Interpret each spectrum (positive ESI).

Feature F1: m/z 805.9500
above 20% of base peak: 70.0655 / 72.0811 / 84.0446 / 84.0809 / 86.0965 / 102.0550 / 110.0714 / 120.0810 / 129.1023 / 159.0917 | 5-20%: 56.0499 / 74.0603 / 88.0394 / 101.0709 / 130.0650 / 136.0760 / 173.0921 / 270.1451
By mass alone: 173.0921 C7H13N2O3+, 159.0917 C10H11N2+, 136.0760 C8H10NO+, 130.0650 C9H8N+, 129.1023 C6H13N2O+, 120.0810 C8H10N+, 110.0714 C5H8N3+, 102.0550 C4H8NO2+, 101.0709 C4H9N2O+, 88.0394 C3H6NO2+, 86.0965 C5H12N+, 84.0809 C5H10N+, 84.0446 C4H6NO+, 74.0603 C3H8NO+, 72.0811 C4H10N+, 70.0655 C4H8N+, 56.0499 C3H6N+. No confident formula. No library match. Retention time: 4.1 min.

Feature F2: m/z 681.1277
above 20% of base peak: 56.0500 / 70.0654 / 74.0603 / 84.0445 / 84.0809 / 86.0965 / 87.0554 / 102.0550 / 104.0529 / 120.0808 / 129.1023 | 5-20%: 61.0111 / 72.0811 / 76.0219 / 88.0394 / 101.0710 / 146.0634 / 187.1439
By mass alone: 129.1023 C6H13N2O+, 120.0808 C8H10N+, 102.0550 C4H8NO2+, 101.0710 C4H9N2O+, 88.0394 C3H6NO2+, 87.0554 C3H7N2O+, 86.0965 C5H12N+, 84.0809 C5H10N+, 84.0445 C4H6NO+, 74.0603 C3H8NO+, 72.0811 C4H10N+, 70.0654 C4H8N+, 56.0500 C3H6N+. No confident formula. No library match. Retention time: 4.1 min.

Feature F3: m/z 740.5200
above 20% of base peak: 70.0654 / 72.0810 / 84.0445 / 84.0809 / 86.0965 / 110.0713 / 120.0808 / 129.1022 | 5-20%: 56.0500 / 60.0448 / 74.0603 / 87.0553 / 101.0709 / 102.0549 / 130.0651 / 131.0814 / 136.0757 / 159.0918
Tentative composition C41H75NO8P+. Retention time: 4.5 min.
Fragment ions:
56.0500 C3H6N+
60.0448 C2H6NO+
70.0654 C4H8N+
72.0810 C4H10N+
74.0603 C3H8NO+
84.0445 C4H6NO+
84.0809 C5H10N+
86.0965 C5H12N+
102.0549 C4H8NO2+
120.0808 C8H10N+
130.0651 C9H8N+
136.0757 C8H10NO+

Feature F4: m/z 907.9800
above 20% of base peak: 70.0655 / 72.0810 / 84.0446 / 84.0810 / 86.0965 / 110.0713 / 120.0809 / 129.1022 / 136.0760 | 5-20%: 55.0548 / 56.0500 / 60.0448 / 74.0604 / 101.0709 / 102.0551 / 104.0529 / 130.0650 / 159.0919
By mass alone: 159.0919 C10H11N2+, 136.0760 C8H10NO+, 130.0650 C9H8N+, 129.1022 C6H13N2O+, 120.0809 C8H10N+, 110.0713 C5H8N3+, 102.0551 C4H8NO2+, 101.0709 C4H9N2O+, 86.0965 C5H12N+, 84.0810 C5H10N+, 84.0446 C4H6NO+, 74.0604 C3H8NO+, 72.0810 C4H10N+, 70.0655 C4H8N+, 60.0448 C2H6NO+, 56.0500 C3H6N+, 55.0548 C4H7+. No confident formula. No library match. Retention time: 4.8 min.

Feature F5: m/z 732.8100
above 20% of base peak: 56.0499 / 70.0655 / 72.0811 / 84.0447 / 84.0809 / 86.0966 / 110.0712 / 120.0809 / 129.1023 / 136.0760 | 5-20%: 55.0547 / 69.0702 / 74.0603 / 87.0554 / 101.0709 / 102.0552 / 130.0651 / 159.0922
By mass alone: 159.0922 C10H11N2+, 136.0760 C8H10NO+, 130.0651 C9H8N+, 129.1023 C6H13N2O+, 120.0809 C8H10N+, 110.0712 C5H8N3+, 102.0552 C4H8NO2+, 101.0709 C4H9N2O+, 87.0554 C3H7N2O+, 86.0966 C5H12N+, 84.0809 C5H10N+, 84.0447 C4H6NO+, 74.0603 C3H8NO+, 72.0811 C4H10N+, 70.0655 C4H8N+, 69.0702 C5H9+, 56.0499 C3H6N+, 55.0547 C4H7+. No confident formula. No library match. Retention time: 5.3 min.

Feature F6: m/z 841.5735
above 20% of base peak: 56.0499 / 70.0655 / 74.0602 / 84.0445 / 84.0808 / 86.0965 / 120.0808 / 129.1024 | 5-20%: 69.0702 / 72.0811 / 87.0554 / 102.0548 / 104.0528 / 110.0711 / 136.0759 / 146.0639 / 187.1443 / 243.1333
By mass alone: 136.0759 C8H10NO+, 129.1024 C6H13N2O+, 120.0808 C8H10N+, 110.0711 C5H8N3+, 102.0548 C4H8NO2+, 87.0554 C3H7N2O+, 86.0965 C5H12N+, 84.0808 C5H10N+, 84.0445 C4H6NO+, 74.0602 C3H8NO+, 72.0811 C4H10N+, 70.0655 C4H8N+, 69.0702 C5H9+, 56.0499 C3H6N+. No confident formula. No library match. Retention time: 6.3 min.

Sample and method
Source: Mus musculus
Mass spectrometer: Q Exactive
Run details: method: reverse phase C18, positive ESI, Q Exactive; extract: methanol-water (1:1); material: liver
Data set: ABX 3D Mouse Plates 1-16
Accession: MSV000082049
